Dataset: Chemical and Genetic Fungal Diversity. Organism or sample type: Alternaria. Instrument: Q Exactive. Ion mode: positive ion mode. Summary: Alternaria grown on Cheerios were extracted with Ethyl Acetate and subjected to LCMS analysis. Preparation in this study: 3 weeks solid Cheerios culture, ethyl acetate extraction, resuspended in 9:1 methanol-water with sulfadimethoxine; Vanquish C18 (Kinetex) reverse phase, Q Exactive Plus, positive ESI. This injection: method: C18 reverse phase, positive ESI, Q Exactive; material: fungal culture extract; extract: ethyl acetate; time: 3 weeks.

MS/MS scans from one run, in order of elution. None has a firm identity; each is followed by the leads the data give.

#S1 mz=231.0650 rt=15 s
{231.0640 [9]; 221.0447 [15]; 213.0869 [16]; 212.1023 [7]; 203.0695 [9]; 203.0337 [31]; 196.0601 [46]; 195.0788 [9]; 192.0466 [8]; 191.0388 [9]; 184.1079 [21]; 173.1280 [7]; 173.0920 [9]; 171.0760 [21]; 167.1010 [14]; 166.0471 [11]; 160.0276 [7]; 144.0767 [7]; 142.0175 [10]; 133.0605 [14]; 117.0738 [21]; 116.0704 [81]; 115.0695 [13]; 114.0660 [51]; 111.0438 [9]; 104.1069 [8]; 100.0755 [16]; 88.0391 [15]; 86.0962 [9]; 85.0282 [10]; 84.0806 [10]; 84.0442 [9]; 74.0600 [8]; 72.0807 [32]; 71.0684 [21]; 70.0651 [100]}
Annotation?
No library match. Formula: undetermined. Mass differences fit C2H4 to 203.0337. Fragments with one fitting formula: 171.0760 C7H11N2O3+, 144.0767 C5H10N3O2+, 116.0704 C5H10NO2+, 114.0660 C4H8N3O+, 111.0438 C6H7O2+, 100.0755 C5H10NO+, 88.0391 C3H6NO2+, 86.0962 C5H12N+, 85.0282 C4H5O2+, 84.0806 C5H10N+, 84.0442 C4H6NO+, 74.0600 C3H8NO+, 72.0807 C4H10N+, 70.0651 C4H8N+. Often a marker: 70.0651 (proline immonium); isomers are possible.

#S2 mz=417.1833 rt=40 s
{417.1833 [100] C16H30N2NaO9+ precursor; 357.1644 [1] C16H25N2O7+; 313.1728 [1] C13H26N2NaO5+; 312.1689 [1]; 304.1639 [3]; 273.1195 [1]; 247.0778 [1] C8H16NaO7+; 238.1541 [1]; 229.0683 [3] C8H14NaO6+; 211.1049 [11] C8H16N2NaO3+; 143.0815 [4] C6H11N2O2+; 134.0963 [8] C9H12N+; 115.0867 [1] C5H11N2O+; 112.0368 [2] C3H7NNaO2+; 58.0653 [4] C3H8N+}
What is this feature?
Best ion formula, uncertain: C16H30N2NaO9+. This ion alone may not settle the call. Confidence 0.78.

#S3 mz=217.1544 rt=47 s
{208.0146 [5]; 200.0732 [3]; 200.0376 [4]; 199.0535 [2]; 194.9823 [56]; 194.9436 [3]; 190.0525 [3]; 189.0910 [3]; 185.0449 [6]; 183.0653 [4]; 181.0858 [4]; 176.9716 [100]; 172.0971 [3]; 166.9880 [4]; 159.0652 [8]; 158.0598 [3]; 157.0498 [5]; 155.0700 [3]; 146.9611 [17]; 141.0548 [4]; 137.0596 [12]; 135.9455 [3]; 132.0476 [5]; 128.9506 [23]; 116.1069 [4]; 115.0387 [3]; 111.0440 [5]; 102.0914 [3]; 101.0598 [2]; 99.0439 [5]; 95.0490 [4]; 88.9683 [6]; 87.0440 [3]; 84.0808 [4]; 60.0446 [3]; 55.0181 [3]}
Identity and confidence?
Best ion formula, uncertain: C10H21N2O3+. This spectrum alone may not be enough to confirm it. Some main peaks are unassigned, so the spectrum may be mixed.

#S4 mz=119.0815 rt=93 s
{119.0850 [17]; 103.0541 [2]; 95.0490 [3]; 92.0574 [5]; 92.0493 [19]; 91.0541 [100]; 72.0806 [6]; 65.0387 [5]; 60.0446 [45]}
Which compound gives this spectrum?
Composition C4H11N2O2+; not identified further.

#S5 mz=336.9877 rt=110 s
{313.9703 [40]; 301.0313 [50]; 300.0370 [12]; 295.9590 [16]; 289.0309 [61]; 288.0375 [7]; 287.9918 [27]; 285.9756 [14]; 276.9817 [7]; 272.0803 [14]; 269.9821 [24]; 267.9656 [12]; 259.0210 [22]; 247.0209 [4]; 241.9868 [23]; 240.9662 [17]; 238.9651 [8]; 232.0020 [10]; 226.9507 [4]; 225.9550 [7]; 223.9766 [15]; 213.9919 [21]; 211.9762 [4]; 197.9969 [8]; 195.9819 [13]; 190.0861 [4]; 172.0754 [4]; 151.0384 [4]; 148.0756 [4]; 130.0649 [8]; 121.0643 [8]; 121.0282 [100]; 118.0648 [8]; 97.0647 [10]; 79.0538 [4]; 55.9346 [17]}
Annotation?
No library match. Formula: undetermined. Fragments with one fitting formula: 130.0649 C9H8N+, 121.0643 C8H9O+, 118.0648 C8H8N+, 97.0647 C6H9O+.

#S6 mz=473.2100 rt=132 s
{473.2093 [100] C19H34N2NaO10+ precursor; 455.1994 [1] C19H32N2NaO9+; 432.1306 [1]; 413.1889 [4] C17H30N2NaO8+; 374.1410 [5] C14H25NNaO9+; 357.1339 [1]; 356.1310 [10] C14H23NNaO8+; 329.1405 [1]; 328.1361 [14] C13H23NNaO7+; 310.1244 [1]; 296.1094 [2] C12H19NNaO6+; 272.0807 [4]; 253.0388 [1]; 229.0674 [1] C8H14NaO6+; 217.0707 [1] C9H13O6+; 211.0571 [1] C8H12NaO5+; 210.0737 [1]; 195.0978 [1] C6H15N2O5+; 168.0628 [3] C6H11NNaO3+; 140.0680 [1] C5H11NNaO2+; 111.0439 [2] C6H7O2+; 100.0755 [1] C5H10NO+; 72.0807 [7] C4H10N+; 55.0544 [1]}
Best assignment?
C19H34N2NaO10+; most likely C19H34N2O10 as [M+Na]+. No structure assigned. Confidence 0.86.

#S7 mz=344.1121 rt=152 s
{344.1119 [100] C18H18NO6+ precursor; 327.2010 [7]; 327.1055 [3]; 326.1015 [25] C18H16NO5+; 316.1189 [6]; 313.0948 [1]; 312.0852 [6] C17H14NO5+; 311.0777 [3] C17H13NO5+•; 298.1063 [6] C17H16NO4+; 280.0971 [2] C17H14NO3+; 270.1122 [2] C16H16NO3+; 260.0911 [3] C14H14NO4+; 234.0753 [7] C12H12NO4+; 220.0599 [1] C11H10NO4+; 216.1215 [1]; 216.0645 [3] C12H10NO3+; 206.0807 [1] C11H12NO3+; 200.1277 [13]; 193.0500 [2] C10H9O4+; 179.0343 [1] C9H7O4+; 177.1114 [1]; 177.0541 [4] C10H9O3+; 175.0623 [3] C10H9NO2+•; 167.0697 [4] C9H11O3+; 156.1014 [1]; 141.0653 [1]; 133.0861 [9]; 130.0863 [1] C6H12NO2+; 124.0390 [3] C6H6NO2+; 123.1166 [1]; 109.0282 [1] C6H5O2+; 95.0486 [1] C6H7O+; 89.0596 [14] C4H9O2+; 86.0962 [1]; 72.0806 [1] C4H10N+; 71.0411 [2]}
What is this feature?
C18H18NO6+; most likely C18H17NO6 as [M+H]+. No structure assigned. Confidence 0.85.

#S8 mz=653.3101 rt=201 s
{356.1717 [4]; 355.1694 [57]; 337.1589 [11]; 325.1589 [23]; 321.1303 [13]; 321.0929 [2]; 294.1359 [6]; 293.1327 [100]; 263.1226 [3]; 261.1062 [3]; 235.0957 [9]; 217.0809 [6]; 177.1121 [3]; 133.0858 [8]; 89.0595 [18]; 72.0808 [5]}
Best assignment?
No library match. Formula: undetermined. Fragments with one fitting formula: 133.0858 C6H13O3+, 89.0595 C4H9O2+, 72.0808 C4H10N+. Often a marker: 89.0595 (polyethylene glycol unit); isomers are possible.

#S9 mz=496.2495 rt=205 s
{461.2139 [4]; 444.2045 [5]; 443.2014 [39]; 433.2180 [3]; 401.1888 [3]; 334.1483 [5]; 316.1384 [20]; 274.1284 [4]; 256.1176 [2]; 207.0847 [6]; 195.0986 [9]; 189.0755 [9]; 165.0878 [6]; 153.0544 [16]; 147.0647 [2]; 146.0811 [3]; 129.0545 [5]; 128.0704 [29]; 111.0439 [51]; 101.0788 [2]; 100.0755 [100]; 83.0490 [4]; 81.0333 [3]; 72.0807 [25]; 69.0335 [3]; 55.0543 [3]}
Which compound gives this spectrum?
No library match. Ranked ion formulas (unconfirmed): C20H38N3O11+ (89% of fragment height). Fragments with one fitting formula: 153.0544 C8H9O3+, 129.0545 C6H9O3+, 128.0704 C6H10NO2+, 111.0439 C6H7O2+, 100.0755 C5H10NO+, 72.0807 C4H10N+.

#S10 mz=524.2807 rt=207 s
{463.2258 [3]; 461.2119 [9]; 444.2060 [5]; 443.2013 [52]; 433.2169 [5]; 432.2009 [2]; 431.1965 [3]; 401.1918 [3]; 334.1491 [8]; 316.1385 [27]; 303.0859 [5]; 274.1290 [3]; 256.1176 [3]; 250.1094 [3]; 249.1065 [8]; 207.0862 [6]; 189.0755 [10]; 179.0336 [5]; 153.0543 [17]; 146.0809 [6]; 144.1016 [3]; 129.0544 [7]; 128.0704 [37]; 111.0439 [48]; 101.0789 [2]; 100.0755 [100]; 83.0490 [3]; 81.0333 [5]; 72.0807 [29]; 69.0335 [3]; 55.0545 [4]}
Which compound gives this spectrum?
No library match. Ranked ion formulas (unconfirmed): C22H42N3O11+ (90% of fragment height). Fragments with one fitting formula: 153.0543 C8H9O3+, 146.0809 C6H12NO3+, 129.0544 C6H9O3+, 128.0704 C6H10NO2+, 111.0439 C6H7O2+, 100.0755 C5H10NO+, 81.0333 C5H5O+, 72.0807 C4H10N+.

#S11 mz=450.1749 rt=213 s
{342.2365 [5]; 333.0961 [15] C17H17O7+; 316.0886 [5]; 315.0857 [37] C17H15O6+; 304.0892 [11]; 303.0857 [35] C16H15O6+; 297.0752 [11]; 287.0900 [6] C16H15O5+; 286.0788 [10]; 285.0752 [41] C16H13O5+; 273.0746 [10] C15H13O5+; 271.0963 [15] C16H15O4+; 270.0836 [10]; 269.0804 [100] C16H13O4+; 259.0963 [4] C15H15O4+; 257.0799 [5] C15H13O4+; 255.0485 [6]; 254.0477 [23]; 243.1011 [4] C15H15O3+; 239.1650 [21]; 238.1628 [21]; 237.1593 [25]; 236.0371 [9]; 229.0856 [5] C14H13O3+; 211.1709 [12]; 210.1680 [15]; 209.1645 [21]; 202.1072 [5] C9H16NO4+; 151.0726 [8]; 151.0387 [23] C8H7O3+; 147.0585 [5]; 137.0595 [14] C8H9O2+; 123.1166 [5] C9H15+; 116.1068 [9]; 84.0807 [4]; 72.0807 [8]}
What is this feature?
Best ion formula, uncertain: C22H28NO9+. Confidence 0.71.

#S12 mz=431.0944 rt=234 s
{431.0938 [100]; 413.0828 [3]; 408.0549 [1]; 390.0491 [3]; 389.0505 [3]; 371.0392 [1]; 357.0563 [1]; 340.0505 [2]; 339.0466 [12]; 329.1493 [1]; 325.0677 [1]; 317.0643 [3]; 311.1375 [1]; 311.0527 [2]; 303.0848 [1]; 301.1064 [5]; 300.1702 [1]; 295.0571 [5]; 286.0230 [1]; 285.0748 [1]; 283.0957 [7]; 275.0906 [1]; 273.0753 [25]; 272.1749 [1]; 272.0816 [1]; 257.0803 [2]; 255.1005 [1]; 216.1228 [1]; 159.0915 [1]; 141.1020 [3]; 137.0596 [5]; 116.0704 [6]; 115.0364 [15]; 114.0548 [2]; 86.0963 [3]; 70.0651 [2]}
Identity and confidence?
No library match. Formula: undetermined. Fragments with one fitting formula: 159.0915 C10H11N2+, 141.1020 C7H13N2O+, 116.0704 C5H10NO2+, 114.0548 C5H8NO2+, 86.0963 C5H12N+, 70.0651 C4H8N+.

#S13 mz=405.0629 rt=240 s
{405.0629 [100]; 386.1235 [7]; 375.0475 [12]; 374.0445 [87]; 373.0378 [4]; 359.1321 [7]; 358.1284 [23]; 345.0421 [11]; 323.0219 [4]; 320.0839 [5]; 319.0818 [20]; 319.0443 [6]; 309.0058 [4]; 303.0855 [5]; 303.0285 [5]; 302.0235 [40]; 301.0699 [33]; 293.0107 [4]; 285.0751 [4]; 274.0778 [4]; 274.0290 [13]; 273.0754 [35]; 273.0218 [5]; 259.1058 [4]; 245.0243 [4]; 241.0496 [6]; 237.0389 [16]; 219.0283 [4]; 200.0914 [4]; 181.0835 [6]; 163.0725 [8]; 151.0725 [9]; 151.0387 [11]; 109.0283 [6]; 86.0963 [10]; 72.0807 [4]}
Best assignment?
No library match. Formula: undetermined. Mass differences fit C2H4O2 to 345.0421. Fragments with one fitting formula: 109.0283 C6H5O2+, 86.0963 C5H12N+.

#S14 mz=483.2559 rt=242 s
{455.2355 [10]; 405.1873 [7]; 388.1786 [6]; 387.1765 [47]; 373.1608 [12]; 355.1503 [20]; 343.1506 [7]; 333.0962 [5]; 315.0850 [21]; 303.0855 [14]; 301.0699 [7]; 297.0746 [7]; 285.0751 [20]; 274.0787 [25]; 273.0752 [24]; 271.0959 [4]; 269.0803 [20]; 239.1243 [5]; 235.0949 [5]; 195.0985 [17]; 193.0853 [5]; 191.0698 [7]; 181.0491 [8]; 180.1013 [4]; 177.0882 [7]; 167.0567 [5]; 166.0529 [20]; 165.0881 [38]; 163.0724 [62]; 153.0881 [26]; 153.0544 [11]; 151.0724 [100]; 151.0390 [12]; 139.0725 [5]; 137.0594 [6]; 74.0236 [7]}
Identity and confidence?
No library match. Formula: undetermined. Fragments with one fitting formula: 153.0544 C8H9O3+, 74.0236 C2H4NO2+.

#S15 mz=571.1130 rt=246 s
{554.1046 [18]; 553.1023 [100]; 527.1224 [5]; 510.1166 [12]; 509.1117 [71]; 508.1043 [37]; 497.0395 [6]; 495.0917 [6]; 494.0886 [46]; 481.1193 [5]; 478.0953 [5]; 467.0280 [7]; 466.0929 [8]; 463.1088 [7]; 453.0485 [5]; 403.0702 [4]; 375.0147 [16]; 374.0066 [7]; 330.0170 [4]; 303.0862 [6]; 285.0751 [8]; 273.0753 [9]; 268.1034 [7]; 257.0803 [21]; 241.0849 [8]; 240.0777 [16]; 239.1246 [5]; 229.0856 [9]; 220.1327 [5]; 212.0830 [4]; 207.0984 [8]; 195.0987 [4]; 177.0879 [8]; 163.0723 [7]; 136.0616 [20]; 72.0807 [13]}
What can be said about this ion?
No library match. Ranked ion formulas (unconfirmed): C23H17F2N8O8+ (95% of fragment height); C20H18F3N8O9+ (95% of fragment height). Mass differences fit H2O to 553.1023. Fragments with one fitting formula: 136.0616 C5H6N5+, 72.0807 C4H10N+. Often a marker: 136.0616 (protonated adenine); isomers are possible.

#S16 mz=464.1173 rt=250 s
{317.0647 [11] C16H13O7+; 303.0856 [2]; 302.0733 [2]; 301.0699 [22] C16H13O6+; 283.0594 [6] C16H11O5+; 274.0785 [10]; 273.0752 [100] C15H13O5+; 259.0595 [2]; 257.0803 [3]; 255.0647 [3]; 148.0601 [5] C5H10NO4+}
What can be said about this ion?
Best ion formula, uncertain: C21H22NO11+. Confidence 0.74.
